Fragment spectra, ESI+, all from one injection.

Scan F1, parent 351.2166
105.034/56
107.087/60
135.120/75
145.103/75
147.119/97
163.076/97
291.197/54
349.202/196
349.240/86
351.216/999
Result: Losses from the precursor: C2H4O2 to 291.197. By mass alone: 145.103 C11H13+, 107.087 C8H11+. No formula scored well. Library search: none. RT 5.5 min.

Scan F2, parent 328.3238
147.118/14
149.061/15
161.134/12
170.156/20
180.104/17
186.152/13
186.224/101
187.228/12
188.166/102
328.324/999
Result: Ion C20H42NO2+, likely [M]+ of C20H42NO2; structure open. (p = 0.83). RT 5.4 min.
Peaks: 147.118 C11H15+ (C9H27NO2 lost); 161.134 C12H17+ (C8H25NO2 lost); 170.156 C10H20NO+ (C10H22O lost); 186.224 C12H28N+ (C8H14O2 lost); 188.166 C10H22NO2+ (C10H20 lost); 328.324 precursor
Chance of each structure for C20H41NO2 [M]+: 8-[decyl(dimethyl)azaniumyl]octanoate, CCCCCCCCCC[N+](C)(C)CCCCCCCC(=O)[O-], p=0.18; other, p=0.82

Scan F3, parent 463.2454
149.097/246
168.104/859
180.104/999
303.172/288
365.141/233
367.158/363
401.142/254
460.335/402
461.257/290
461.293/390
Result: No formula scored well. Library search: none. RT 5.8 min.

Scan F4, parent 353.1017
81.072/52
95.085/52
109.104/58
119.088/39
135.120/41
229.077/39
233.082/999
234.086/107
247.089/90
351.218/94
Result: Tentative composition C18H18NaO6+. This scan alone may not settle the call. (p = 0.70). RT 6.2 min.
Peaks: 81.072 C6H9+

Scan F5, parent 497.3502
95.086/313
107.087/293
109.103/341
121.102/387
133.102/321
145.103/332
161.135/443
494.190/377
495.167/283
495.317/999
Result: By mass alone: 145.103 C11H13+, 133.102 C10H13+, 121.102 C9H13+, 109.103 C8H13+, 107.087 C8H11+, 95.086 C7H11+. No formula scored well. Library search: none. RT 5.8 min.

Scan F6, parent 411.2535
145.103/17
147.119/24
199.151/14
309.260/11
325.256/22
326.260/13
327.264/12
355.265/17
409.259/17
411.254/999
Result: Tentatively 3,12-Diketocholanic acid, CC(CCC(=O)O)C1CCC2C3CCC4CC(=O)CCC4(C)C3CC(=O)C12C or a related isomer (C24H36O4, [M+Na]+). Class: Steroids and steroid derivatives. (p = 0.51). RT 5.7 min.
Peaks: 145.103 C11H13+; 147.119 C11H15+; 199.151 C15H19+; 309.260 C23H33+ (CH3NaO4 lost); 325.256 C23H33O+ (CH3NaO3 lost); 326.260 C21H35NaO+•; 411.254 precursor
Chance of each structure for C24H36O4 [M+Na]+: 3,12-Diketocholanic acid, CC(CCC(=O)O)C1CCC2C3CCC4CC(=O)CCC4(C)C3CC(=O)C12C, p=0.41; 3,7-Diketocholanic acid, CC(CCC(=O)O)C1CCC2C3C(=O)CC4CC(=O)CCC4(C)C3CCC12C, p=0.05; other, p=0.54

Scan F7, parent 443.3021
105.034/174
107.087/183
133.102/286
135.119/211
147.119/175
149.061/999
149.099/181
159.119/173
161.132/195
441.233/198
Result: By mass alone: 159.119 C12H15+, 147.119 C11H15+, 133.102 C10H13+, 107.087 C8H11+. No formula scored well. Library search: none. RT 5.0 min.

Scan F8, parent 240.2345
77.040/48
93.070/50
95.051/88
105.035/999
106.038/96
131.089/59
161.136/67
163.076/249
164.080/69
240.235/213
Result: Tentative composition C15H30NO+. This scan alone may not settle the call. Some main peaks are unassigned, so the spectrum may be mixed. RT 5.2 min.

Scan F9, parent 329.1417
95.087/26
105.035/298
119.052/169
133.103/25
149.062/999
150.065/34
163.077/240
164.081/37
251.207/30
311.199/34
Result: Tentatively 2-(2-benzoyloxyethoxy)ethyl 4-methylbenzoate, Cc1ccc(C(=O)OCCOCCOC(=O)c2ccccc2)cc1 (C19H20O5, [M+H]+). Class: Benzene and substituted derivatives. (p = 0.59). RT 6.3 min.
Peaks: 105.035 C7H5O+; 149.062 C9H9O2+ (C10H12O3 lost); 163.077 C10H11O2+ (C9H10O3 lost)
Chance of each structure for C19H20O5 [M+H]+: 2-(2-benzoyloxyethoxy)ethyl 4-methylbenzoate, Cc1ccc(C(=O)OCCOCCOC(=O)c2ccccc2)cc1, p=0.59; other, p=0.41

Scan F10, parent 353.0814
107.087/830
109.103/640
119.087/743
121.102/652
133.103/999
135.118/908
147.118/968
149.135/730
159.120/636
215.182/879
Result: Tentative composition C18H18KO5+. This scan alone may not settle the call. Some main peaks are unassigned, so the spectrum may be mixed. RT 6.0 min.

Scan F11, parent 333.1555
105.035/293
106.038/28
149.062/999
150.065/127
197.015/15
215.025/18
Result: Tentatively Diethylene glycol dibenzoate, O=C(OCCOCCOC(=O)c1ccccc1)c1ccccc1 (C18H18O5, [M+NH4]+). What was isolated is the M+1 isotope of that ion. (p = 0.68). RT 6.0 min.

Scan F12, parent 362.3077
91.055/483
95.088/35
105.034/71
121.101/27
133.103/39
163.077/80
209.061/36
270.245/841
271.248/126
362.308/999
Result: Tentatively C[N+](C)(CCCCCCCCCCCCCC(=O)O)Cc1ccccc1 or a related isomer (C23H40NO2, [M]+). This scan alone may not settle the call. (p = 0.54). RT 5.2 min.
Peaks: 91.055 C7H7+; 105.034 C7H5O+; 133.103 C10H13+; 163.077 C10H11O2+ (C13H29N lost); 270.245 C16H32NO2+ (C7H8 lost); 362.308 precursor
Chance of each structure for C23H40NO2 [M]+: C[N+](C)(CCCCCCCCCCCCCC(=O)O)Cc1ccccc1, p=0.54; Benzyl-(1-ethoxycarbonyl-undecyl)-dimethyl-ammonium, CCCCCCCCCCC(C(=O)OCC)[N+](C)(C)Cc1ccccc1, p=0.03; other, p=0.43

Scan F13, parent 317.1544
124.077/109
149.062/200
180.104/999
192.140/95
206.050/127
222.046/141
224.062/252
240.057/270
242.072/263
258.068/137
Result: Tentative composition C17H21N2O4+. This scan alone may not settle the call. (p = 0.57). RT 5.3 min.
Peaks: 124.077 C7H10NO+ (C10H11NO3 lost); 149.062 C9H9O2+ (C8H12N2O2 lost); 180.104 C10H14NO2+ (C7H7NO2 lost); 192.140 C12H18NO+ (C5H3NO3 lost); 242.072 C13H10N2O3+•

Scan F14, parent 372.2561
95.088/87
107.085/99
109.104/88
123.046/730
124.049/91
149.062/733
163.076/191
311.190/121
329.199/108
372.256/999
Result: Ion C23H34NO3+, likely [M+H]+ of C23H33NO3; structure open. (p = 0.73). RT 6.3 min.
Peaks: 123.046 C7H7O2+; 149.062 C9H9O2+; 163.076 C10H11O2+; 311.190 C20H25NO2+•; 329.199 C20H27NO3+•; 372.256 precursor
Chance of each structure for C23H33NO3 [M+H]+: CC(C)CNC(=O)C=CC=CCCCCCCC=Cc1ccc(O)c(O)c1 (in silico), p=0.12; other, p=0.88

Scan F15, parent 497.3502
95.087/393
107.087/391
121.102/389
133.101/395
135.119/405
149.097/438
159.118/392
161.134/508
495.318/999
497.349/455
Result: By mass alone: 161.134 C12H17+, 159.118 C12H15+, 121.102 C9H13+, 107.087 C8H11+, 95.087 C7H11+. No formula scored well. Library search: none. RT 5.9 min.

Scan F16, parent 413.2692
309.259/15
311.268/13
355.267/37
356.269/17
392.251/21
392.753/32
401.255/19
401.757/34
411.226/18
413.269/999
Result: Tentatively 12-Ketolithocholic acid, CC(CCC(=O)O)C1CCC2C3CCC4CC(O)CCC4(C)C3CC(=O)C12C (C24H38O4, [M+Na]+). RT 5.6 min.

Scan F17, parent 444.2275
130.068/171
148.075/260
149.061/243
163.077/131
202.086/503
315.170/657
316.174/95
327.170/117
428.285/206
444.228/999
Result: Ion C25H31N3NaO3+, likely [M+Na]+ of C25H31N3O3; structure open. This ion alone may not settle the call. (p = 0.83). RT 5.1 min.
Peaks: 148.075 C7H11NNaO+; 149.061 C9H9O2+; 163.077 C10H11O2+; 202.086 C10H13NNaO2+; 315.170 C16H24N2NaO3+ (C9H7N lost); 327.170 C17H24N2NaO3+ (C8H7N lost); 444.228 precursor

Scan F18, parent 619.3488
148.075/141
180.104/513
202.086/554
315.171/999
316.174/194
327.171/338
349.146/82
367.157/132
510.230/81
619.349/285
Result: [M+Na]+ of C33H48N4O6, probably Stercobilinogen, CCC1C(=O)NC(Cc2[nH]c(Cc3[nH]c(CC4NC(=O)C(C)C4CC)c(C)c3CCC(=O)O)c(CCC(=O)O)c2C)C1C. Class: Tetrapyrroles and derivatives. (p = 0.72). RT 5.4 min.
Peaks: 148.075 C7H11NNaO+; 180.104 C10H14NO2+; 202.086 C10H13NNaO2+; 619.349 precursor
Chance of each structure for C33H48N4O6 [M+Na]+: Stercobilinogen, CCC1C(=O)NC(Cc2[nH]c(Cc3[nH]c(CC4NC(=O)C(C)C4CC)c(C)c3CCC(=O)O)c(CCC(=O)O)c2C)C1C, p=0.72; other, p=0.28

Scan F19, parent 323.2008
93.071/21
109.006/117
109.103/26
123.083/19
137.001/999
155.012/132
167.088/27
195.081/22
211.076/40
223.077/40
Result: [M+H]+ of C15H31O5P, probably butyl 3-dibutoxyphosphorylpropanoate, CCCCOC(=O)CCP(=O)(OCCCC)OCCCC. Class: Organic phosphonic acids and derivatives. (p = 0.70). RT 6.4 min.
Peaks: 109.006 C2H6O3P+; 137.001 C3H6O4P+ (C12H26O lost); 155.012 C3H8O5P+ (C12H24 lost)
Chance of each structure for C15H31O5P [M+H]+: butyl 3-dibutoxyphosphorylpropanoate, CCCCOC(=O)CCP(=O)(OCCCC)OCCCC, p=0.70; other, p=0.30

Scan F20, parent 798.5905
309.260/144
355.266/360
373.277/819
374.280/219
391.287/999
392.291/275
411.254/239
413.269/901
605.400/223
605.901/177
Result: Tentative composition C48H80NO8+. This ion alone may not settle the call. (p = 0.57). RT 5.7 min.
Peaks: 309.260 C23H33+; 355.266 C24H35O2+; 373.277 C24H37O3+; 391.287 C24H39O4+; 411.254 C26H35O4+; 413.269 C26H37O4+; 605.400 C34H55NO8+•

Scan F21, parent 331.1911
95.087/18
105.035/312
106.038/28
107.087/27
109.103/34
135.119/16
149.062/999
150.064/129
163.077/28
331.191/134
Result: Tentatively 2-(2-heptoxyethoxy)ethyl benzoate, CCCCCCCOCCOCCOC(=O)c1ccccc1 (C18H28O4, [M+Na]+). (p = 0.57). RT 6.4 min.
Peaks: 105.035 C7H5O+; 149.062 C9H9O2+ (C9H19NaO2 lost); 331.191 precursor
Chance of each structure for C18H28O4 [M+Na]+: 2-(2-heptoxyethoxy)ethyl benzoate, CCCCCCCOCCOCCOC(=O)c1ccccc1, p=0.57; other, p=0.43

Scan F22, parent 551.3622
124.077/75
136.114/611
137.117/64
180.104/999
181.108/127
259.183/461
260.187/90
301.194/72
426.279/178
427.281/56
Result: By mass alone: 136.114 C9H14N+, 124.077 C7H10NO+. No formula scored well. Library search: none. RT 5.9 min.

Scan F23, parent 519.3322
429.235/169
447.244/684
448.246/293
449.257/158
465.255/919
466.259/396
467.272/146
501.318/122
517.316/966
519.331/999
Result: Tentative composition C28H48NaO7+. RT 5.6 min.

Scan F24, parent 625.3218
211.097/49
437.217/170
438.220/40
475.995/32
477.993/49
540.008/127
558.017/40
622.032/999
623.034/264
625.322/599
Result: Tentative composition C30H50NaO12+. This scan alone may not settle the call. Some main peaks are unassigned, so the spectrum may be mixed. RT 5.8 min.

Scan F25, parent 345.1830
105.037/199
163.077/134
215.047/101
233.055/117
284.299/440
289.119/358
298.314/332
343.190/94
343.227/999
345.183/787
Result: Tentative composition C15H31NaO5P+. This scan alone may not settle the call. Some main peaks are unassigned, so the spectrum may be mixed. RT 6.4 min.

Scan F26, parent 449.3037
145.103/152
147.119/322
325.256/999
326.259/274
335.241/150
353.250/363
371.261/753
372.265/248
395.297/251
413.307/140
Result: By mass alone: 147.119 C11H15+, 145.103 C11H13+. Candidate ion formulas, none certain: C25H41N2O5+ (score 0.23, explains 91%). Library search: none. RT 5.7 min.

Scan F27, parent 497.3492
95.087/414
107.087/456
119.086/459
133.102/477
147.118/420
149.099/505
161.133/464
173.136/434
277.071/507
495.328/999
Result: By mass alone: 147.118 C11H15+, 133.102 C10H13+, 119.086 C9H11+, 107.087 C8H11+, 95.087 C7H11+. No formula scored well. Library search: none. RT 5.8 min.

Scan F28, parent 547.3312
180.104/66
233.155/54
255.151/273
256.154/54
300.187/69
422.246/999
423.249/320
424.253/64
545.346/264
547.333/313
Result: Ion C32H43N4O4+, likely [M+H]+ of C32H42N4O4; structure open. Class: Tetrapyrroles and derivatives. (p = 0.77). RT 5.2 min.
Peaks: 180.104 C10H14NO2+; 233.155 C15H21O2+; 255.151 C16H19N2O+; 422.246 C25H32N3O3+ (C7H11NO lost); 547.333 precursor

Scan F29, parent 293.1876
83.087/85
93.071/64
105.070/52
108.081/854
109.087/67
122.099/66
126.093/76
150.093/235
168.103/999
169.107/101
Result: Candidate ion formulas, none certain: C16H25N2O3+ (score 0.54, explains 74%). If right, neutral C16H24N2O3, [M+H]+. Assuming C16H25N2O3+: assigned ions: 168.103 C9H14NO2+, 150.093 C9H12NO+, 126.093 C7H12NO+, 108.081 C7H10N+, 105.070 C8H9+, 93.071 C7H9+, 83.087 C6H11+. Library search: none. RT 5.1 min.

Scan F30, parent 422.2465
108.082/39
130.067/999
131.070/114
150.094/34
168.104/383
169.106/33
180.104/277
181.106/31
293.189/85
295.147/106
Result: Ion C25H32N3O3+, likely [M+H]+ of C25H31N3O3; structure open. (p = 0.90). RT 5.0 min.
Peaks: 130.067 C9H8N+; 168.104 C9H14NO2+; 180.104 C10H14NO2+; 293.189 C16H25N2O3+ (C9H7N lost); 295.147 C18H19N2O2+ (C7H13NO lost)

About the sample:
Species: Homo sapiens
MS platform: impact
This injection: method: C18 RP-UHPLC, positive mode, Bruker Maxis Impact; material: Stool
Project: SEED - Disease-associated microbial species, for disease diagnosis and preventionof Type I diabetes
